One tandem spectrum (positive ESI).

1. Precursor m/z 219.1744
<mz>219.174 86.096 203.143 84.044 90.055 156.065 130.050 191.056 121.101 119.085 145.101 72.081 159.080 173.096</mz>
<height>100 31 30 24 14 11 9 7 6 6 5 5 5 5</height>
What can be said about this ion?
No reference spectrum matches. No confident formula. By mass alone: 145.101 C11H13+, 121.101 C9H13+, 119.085 C9H11+. tR 58 s.

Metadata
MS platform: Orbitrap Fusion Lumos
Preparation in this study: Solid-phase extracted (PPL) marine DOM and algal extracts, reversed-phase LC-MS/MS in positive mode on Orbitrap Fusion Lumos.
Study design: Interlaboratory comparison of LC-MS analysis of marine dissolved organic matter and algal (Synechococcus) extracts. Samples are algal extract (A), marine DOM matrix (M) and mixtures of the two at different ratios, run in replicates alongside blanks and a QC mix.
Sample metadata: method: positive mode, MS2, Orbitrap Fusion Lumos; material: algal extract
Study: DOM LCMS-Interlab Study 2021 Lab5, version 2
